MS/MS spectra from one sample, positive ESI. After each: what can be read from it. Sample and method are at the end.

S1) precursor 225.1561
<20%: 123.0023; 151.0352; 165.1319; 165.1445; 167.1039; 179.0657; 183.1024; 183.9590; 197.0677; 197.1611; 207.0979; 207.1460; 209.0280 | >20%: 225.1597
Neutral losses: H2O to 207.1460. Eluted at 831 s.

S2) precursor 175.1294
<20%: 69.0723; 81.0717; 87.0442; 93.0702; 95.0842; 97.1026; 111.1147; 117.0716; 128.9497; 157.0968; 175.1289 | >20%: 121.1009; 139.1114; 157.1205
Neutral losses: H2O to 157.1205. Eluted at 832 s.

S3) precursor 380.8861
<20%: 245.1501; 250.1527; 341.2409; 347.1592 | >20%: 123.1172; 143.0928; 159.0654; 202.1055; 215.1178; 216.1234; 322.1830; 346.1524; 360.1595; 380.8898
Small ions: 123.1172 C9H15+. Eluted at 833 s.

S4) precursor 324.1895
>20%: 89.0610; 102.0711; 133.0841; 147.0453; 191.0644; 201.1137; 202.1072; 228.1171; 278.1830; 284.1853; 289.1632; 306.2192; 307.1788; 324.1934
No annotation. Eluted at 834 s.

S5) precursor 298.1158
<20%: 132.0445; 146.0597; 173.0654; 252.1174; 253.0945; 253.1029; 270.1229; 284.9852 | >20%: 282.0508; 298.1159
Best ion formula, uncertain: C16H16N3O3+. This scan alone may not settle the call. Eluted at 837 s.

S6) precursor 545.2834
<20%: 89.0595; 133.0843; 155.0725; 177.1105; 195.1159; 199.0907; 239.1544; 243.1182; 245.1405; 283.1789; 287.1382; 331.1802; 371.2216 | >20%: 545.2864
Small ions: 89.0595 C4H9O2+. Often a marker: 89.0595 (polyethylene glycol unit); isomers are possible. Eluted at 840 s.

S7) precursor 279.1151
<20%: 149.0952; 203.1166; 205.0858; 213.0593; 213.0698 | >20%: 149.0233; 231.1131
Ion C14H19N2O2S+, likely [M+H]+ of C14H18N2O2S; structure open. Eluted at 841 s.

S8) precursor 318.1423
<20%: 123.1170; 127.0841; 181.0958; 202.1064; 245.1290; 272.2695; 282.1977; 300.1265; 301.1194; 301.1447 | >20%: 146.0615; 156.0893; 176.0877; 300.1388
Small ions: 123.1170 C9H15+. Eluted at 841 s.

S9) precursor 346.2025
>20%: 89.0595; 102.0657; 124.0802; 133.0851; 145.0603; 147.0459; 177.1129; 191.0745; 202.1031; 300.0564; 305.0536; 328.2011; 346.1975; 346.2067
Small ions: 145.0603 C5H9N2O3+, 102.0657 C3H8N3O+, 89.0595 C4H9O2+. Often a marker: 89.0595 (polyethylene glycol unit); isomers are possible. Eluted at 843 s.

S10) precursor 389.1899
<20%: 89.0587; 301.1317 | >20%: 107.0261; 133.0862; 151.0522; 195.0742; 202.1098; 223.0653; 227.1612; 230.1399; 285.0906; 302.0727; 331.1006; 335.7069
Small ions: 133.0862 C6H13O3+, 89.0587 C4H9O2+. Often a marker: 133.0862 (polyethylene glycol unit), 89.0587 (polyethylene glycol unit); isomers are possible. Eluted at 843 s.

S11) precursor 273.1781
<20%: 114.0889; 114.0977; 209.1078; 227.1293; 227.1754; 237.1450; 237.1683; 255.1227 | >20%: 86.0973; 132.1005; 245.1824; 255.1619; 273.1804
Best ion formula, uncertain: C13H25N2O4+. This scan alone may not settle the call. Eluted at 845 s.

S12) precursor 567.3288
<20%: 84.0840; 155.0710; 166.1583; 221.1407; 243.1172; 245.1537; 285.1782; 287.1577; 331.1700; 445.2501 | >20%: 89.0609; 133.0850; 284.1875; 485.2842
Small ions: 166.1583 C11H20N+, 155.0710 C8H11O3+. Eluted at 845 s.

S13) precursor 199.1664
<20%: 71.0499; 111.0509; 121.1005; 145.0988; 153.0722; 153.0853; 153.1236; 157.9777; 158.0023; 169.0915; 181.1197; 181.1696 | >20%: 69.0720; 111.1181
Best ion formula, uncertain: C12H23O2+. This scan alone may not settle the call. Eluted at 846 s.

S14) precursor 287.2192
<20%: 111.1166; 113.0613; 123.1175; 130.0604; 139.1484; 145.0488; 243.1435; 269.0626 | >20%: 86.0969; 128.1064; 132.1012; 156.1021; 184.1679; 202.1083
Small ions: 86.0969 C5H12N+. Often a marker: 86.0969 (leucine or isoleucine immonium); isomers are possible. Eluted at 848 s.

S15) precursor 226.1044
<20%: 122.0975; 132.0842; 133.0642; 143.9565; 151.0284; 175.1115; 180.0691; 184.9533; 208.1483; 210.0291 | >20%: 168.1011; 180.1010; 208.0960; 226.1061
Best ion formula, uncertain: C11H16NO4+. Confidence 0.80. Eluted at 849 s.
Peak assignments: 226.1061 precursor; 208.0960 C11H14NO3+ loss of H2O; 180.1010 C10H14NO2+ loss of CH2O2; 168.1011 C9H14NO2+ loss of C2H2O2; 133.0642 C9H9O+ loss of C2H7NO3

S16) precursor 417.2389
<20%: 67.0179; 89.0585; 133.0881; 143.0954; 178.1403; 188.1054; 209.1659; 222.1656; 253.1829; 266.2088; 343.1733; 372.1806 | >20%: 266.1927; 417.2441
Small ions: 89.0585 C4H9O2+. Often a marker: 89.0585 (polyethylene glycol unit); isomers are possible. Eluted at 851 s.

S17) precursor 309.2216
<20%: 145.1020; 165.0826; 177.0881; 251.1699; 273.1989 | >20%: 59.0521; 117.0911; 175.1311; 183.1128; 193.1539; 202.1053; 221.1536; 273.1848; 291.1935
Small ions: 117.0911 C6H13O2+. Eluted at 852 s.

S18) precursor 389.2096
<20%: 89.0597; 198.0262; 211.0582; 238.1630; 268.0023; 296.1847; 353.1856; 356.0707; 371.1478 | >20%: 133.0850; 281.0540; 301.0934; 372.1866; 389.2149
Neutral losses: NH3 to 372.1866. Small ions: 89.0597 C4H9O2+. Often a marker: 89.0597 (polyethylene glycol unit); isomers are possible. Eluted at 852 s.

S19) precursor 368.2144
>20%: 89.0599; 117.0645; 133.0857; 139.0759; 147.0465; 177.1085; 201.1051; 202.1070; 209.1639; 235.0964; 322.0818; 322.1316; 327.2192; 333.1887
Small ions: 89.0599 C4H9O2+. Often a marker: 89.0599 (polyethylene glycol unit); isomers are possible. Eluted at 853 s.

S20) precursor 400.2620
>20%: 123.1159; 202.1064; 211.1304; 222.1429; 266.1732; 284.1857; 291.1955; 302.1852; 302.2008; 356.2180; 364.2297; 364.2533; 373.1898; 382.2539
Neutral losses: H2O to 382.2539. Small ions: 123.1159 C9H15+. Eluted at 854 s.

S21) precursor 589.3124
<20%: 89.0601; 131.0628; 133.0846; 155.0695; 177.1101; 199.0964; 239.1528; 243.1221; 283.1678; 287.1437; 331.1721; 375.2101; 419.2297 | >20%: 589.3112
Small ions: 89.0601 C4H9O2+. Often a marker: 89.0601 (polyethylene glycol unit); isomers are possible. Eluted at 854 s.

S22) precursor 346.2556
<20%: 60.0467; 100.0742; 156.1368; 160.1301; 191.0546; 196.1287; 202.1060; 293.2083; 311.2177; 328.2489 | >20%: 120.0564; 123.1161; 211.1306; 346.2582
Best ion formula, uncertain: C18H36NO5+. The call may need more than this one scan. Eluted at 855 s.

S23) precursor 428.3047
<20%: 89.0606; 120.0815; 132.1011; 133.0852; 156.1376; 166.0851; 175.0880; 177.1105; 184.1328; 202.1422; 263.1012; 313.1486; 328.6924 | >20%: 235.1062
Small ions: 120.0815 C8H10N+, 89.0606 C4H9O2+. Eluted at 859 s.

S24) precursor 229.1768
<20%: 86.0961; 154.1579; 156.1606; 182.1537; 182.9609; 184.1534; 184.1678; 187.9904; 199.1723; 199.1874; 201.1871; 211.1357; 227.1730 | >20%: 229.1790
Small ions: 154.1579 C10H20N+. Eluted at 860 s.

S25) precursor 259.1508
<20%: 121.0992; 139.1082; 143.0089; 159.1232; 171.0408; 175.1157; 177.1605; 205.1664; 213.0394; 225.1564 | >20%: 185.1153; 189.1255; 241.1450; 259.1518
Small ions: 159.1232 C6H15N4O+. Eluted at 861 s.

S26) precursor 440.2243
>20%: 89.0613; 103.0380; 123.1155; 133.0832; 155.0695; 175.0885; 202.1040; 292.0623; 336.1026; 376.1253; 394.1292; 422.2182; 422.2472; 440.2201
Neutral losses: H2O to 422.2182. Small ions: 103.0380 C4H7O3+. Eluted at 865 s.

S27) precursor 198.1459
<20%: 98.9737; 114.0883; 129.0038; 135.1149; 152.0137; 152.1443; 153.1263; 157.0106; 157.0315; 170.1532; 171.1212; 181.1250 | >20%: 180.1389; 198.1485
Best ion formula, uncertain: C11H20NO2+. This scan alone may not settle the call. Confidence 0.90. Eluted at 866 s.
Peak assignments: 198.1485 precursor; 180.1389 C11H18NO+ loss of H2O; 170.1532 C10H20NO+ loss of CO; 153.1263 C10H17O+ loss of CH3NO

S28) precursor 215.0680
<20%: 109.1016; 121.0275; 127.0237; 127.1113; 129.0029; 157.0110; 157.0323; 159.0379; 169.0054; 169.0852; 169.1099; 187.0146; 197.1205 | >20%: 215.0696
Best ion formula, uncertain: C13H11O3+. This scan alone may not settle the call. Eluted at 866 s.

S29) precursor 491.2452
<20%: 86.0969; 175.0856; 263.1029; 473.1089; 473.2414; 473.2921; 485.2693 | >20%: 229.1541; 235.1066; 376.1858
Ion C24H35N4O7+, likely [M+H]+ of C24H34N4O7; structure open. Confidence 0.83. Eluted at 867 s.
Candidates for C24H34N4O7 [M+H]+, with the chance of each: CC(C)CC(NC(=O)C(Cc1ccccc1)NC(=O)C(N)CC(=O)O)C(=O)N1CCCC1C(=O)O (in silico), p=7%; CCC(C)C(NC(=O)C(Cc1ccccc1)NC(=O)C(N)CC(=O)O)C(=O)N1CCCC1C(=O)O (in silico), p=6%; something else, p=87%
Peak assignments: 473.2414 C24H33N4O6+ loss of H2O; 376.1858 C19H26N3O5+ loss of C5H9NO2; 263.1029 C13H15N2O4+; 235.1066 C12H15N2O3+; 229.1541 C11H21N2O3+; 86.0969 C5H12N+

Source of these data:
Organism: Aspergillus sydowii
Mass spectrometer: TripleTOF 5600
Preparation in this study: Cell-free supernatant lyophilized, extracted with cold acetone, resuspended in water:acetonitrile 95:5. Phenyl-Hexyl nanoLC, TripleTOF 5600+ ESI positive, data-dependent acquisition.
Strain: EXF-12860
Method: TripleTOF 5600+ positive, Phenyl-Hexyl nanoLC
Material: culture supernatant
Time: 4 days
Treatment: 5.13 M NaCl
Title: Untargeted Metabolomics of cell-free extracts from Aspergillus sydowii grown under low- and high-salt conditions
